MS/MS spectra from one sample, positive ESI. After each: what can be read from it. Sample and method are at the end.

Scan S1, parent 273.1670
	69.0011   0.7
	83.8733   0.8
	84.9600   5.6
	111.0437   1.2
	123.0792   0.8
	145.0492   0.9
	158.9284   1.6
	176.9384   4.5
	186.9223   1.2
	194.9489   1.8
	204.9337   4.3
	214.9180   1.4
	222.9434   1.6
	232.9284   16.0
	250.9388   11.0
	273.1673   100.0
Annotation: Composition C12H26NaO5+; not identified further. This ion alone may not settle the call. It comes off at 122 s.

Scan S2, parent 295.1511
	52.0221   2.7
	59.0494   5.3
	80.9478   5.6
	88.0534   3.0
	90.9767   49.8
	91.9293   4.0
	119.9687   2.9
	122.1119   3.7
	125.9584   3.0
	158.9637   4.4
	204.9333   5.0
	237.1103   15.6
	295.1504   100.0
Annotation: Best ion formula, uncertain: C14H24NaO5+. This scan alone may not settle the call. It comes off at 121 s.

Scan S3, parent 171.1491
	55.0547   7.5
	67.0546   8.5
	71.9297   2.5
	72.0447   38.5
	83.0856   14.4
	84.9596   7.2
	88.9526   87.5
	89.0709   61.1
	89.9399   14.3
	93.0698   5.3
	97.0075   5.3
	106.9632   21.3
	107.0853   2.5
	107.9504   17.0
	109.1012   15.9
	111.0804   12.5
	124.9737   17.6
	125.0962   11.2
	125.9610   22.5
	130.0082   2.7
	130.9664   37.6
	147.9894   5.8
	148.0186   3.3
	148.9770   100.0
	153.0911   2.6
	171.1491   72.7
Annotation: Composition C9H19N2O+; not identified further. Much of the strong signal is not assigned to this ion. It comes off at 121 s.

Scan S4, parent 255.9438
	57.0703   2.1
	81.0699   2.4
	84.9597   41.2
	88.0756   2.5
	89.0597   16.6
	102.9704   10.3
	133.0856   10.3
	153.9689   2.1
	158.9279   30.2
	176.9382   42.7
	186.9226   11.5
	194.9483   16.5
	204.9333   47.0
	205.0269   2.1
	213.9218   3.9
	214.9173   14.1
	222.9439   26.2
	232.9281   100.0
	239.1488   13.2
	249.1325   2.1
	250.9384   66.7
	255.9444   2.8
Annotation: Reads as inorganic or metal-containing ion. It comes off at 113 s.

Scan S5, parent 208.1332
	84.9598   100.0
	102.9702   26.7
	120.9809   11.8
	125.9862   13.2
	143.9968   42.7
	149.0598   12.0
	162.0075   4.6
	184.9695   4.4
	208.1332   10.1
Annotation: Best ion formula, uncertain: C12H18NO2+. Much of the strong signal is not assigned to this ion. It comes off at 114 s.

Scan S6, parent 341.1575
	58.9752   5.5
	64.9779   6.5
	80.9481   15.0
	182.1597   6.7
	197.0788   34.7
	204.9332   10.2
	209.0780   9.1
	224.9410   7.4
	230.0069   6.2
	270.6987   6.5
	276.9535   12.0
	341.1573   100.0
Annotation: Best ion formula, uncertain: C15H26NaO7+. This scan alone may not settle the call. It comes off at 120 s.

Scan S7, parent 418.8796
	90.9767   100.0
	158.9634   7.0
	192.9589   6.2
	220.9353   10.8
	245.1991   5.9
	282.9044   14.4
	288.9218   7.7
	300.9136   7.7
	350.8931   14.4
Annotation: Reads as inorganic or metal-containing ion. It comes off at 118 s.

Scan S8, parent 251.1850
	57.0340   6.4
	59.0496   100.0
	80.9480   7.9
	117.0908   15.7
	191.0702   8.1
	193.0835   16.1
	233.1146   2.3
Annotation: [M+H]+ of C12H26O5; a weak lead is Tetrapropylene glycol, CC(O)COC(C)COC(C)COC(C)CO or something close to it. It comes off at 122 s.
Candidates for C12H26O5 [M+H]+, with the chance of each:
- Tetrapropylene glycol, CC(O)COC(C)COC(C)COC(C)CO 32%
- CC(O)COCC(C)OC(C)COCC(C)O 7%
- 1-[2-[2-(2-hydroxypropoxy)propoxy]propoxy]propan-2-ol, CC(O)COCC(C)OCC(C)OCC(C)O 6%
- 3-[3-[3-(3-hydroxypropoxy)propoxy]propoxy]propan-1-ol, OCCCOCCCOCCCOCCCO 4%
- not listed 51%
Assigned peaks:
- m/z 117.0908 C6H13O2+
- m/z 59.0496 C3H7O+
- m/z 57.0340 C3H5O+

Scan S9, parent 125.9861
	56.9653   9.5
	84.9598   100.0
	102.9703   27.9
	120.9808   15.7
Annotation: Probably not a sample metabolite as such: calcium adduct ion, CaC3H4NO2+. It comes off at 124 s.

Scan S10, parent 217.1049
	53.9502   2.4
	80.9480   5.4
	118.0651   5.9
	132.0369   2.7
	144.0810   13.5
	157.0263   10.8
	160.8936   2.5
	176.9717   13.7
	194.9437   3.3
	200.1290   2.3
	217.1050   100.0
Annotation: Best ion formula, uncertain: C9H14N4NaO+. This scan alone may not settle the call. It comes off at 116 s.

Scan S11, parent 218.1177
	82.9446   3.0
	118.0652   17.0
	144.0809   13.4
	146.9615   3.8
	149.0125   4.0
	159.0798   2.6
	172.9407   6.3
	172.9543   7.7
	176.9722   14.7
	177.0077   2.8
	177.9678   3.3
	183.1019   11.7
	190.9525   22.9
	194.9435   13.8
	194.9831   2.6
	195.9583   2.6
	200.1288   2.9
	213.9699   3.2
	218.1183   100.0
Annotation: Ion C13H16NO2+, likely [M+H]+ of C13H15NO2; structure open. It comes off at 115 s.

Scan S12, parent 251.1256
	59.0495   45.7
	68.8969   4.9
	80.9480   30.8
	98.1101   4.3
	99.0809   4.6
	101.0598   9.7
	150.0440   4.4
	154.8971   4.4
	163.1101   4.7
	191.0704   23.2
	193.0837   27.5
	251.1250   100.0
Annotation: Best ion formula, uncertain: C12H20NaO4+. It comes off at 124 s.
Assigned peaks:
- m/z 251.1250 C12H20NaO4+ precursor
- m/z 193.0837 C9H14NaO3+ (C3H6O lost)
- m/z 163.1101 C9H16NaO+ (C3H4O3 lost)
- m/z 101.0598 C5H9O2+
- m/z 99.0809 C6H11O+
- m/z 59.0495 C3H7O+

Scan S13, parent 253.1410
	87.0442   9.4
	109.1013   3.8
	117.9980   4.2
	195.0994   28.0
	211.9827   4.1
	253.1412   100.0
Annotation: Ion C12H22NaO4+, likely [M+Na]+ of C12H22O4; structure open. It comes off at 116 s.
Assigned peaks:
- m/z 253.1412 C12H22NaO4+ precursor
- m/z 195.0994 C9H16NaO3+ (C3H6O lost)
- m/z 109.1013 C8H13+
- m/z 87.0442 C4H7O2+

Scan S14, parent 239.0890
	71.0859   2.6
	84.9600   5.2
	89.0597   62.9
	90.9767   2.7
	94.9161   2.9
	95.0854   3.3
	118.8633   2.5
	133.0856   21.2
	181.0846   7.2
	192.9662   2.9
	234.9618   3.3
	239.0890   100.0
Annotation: Ion C10H16NaO5+, likely [M+Na]+ of C10H16O5; structure open. This scan alone may not settle the call. It comes off at 120 s.
Assigned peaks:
- m/z 239.0890 C10H16NaO5+ precursor
- m/z 133.0856 C6H13O3+
- m/z 95.0854 C7H11+
- m/z 89.0597 C4H9O2+
- m/z 71.0859 C5H11+

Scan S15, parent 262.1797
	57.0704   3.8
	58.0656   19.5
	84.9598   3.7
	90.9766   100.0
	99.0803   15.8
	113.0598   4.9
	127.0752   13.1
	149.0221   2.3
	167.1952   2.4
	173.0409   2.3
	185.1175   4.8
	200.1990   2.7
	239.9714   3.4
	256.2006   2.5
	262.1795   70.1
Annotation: Composition C16H24NO2+; not identified further. This scan alone may not settle the call. It comes off at 125 s.

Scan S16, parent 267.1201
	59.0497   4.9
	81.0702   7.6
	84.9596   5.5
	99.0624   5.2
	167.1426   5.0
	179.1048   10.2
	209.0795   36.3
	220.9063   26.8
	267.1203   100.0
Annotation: Best ion formula, uncertain: C12H20NaO5+. It comes off at 116 s.
Assigned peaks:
- m/z 267.1203 C12H20NaO5+ precursor
- m/z 209.0795 C9H14NaO4+ (C3H6O lost)
- m/z 179.1048 C9H16NaO2+ (C3H4O3 lost)
- m/z 81.0702 C6H9+
- m/z 59.0497 C3H7O+

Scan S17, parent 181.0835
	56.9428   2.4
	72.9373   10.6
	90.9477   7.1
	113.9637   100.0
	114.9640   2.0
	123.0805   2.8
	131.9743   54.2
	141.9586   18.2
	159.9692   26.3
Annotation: Reads as inorganic or metal-containing ion. It comes off at 112 s.

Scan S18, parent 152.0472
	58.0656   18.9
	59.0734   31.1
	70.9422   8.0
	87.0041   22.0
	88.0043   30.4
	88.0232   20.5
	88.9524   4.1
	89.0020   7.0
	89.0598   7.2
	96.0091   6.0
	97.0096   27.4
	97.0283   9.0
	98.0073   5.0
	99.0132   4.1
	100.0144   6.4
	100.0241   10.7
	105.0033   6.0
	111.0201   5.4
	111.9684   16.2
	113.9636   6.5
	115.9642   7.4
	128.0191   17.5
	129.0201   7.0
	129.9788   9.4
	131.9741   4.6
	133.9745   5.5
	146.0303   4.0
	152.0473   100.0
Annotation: Unassigned. It comes off at 126 s.

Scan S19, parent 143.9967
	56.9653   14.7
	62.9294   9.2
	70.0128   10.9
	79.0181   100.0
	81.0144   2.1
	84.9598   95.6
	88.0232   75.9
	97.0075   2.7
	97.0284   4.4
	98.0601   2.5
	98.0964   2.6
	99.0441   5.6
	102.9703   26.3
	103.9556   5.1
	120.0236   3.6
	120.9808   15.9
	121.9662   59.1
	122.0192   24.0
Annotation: Reads as inorganic or metal-containing ion. This scan alone may not settle the call. It comes off at 121 s.
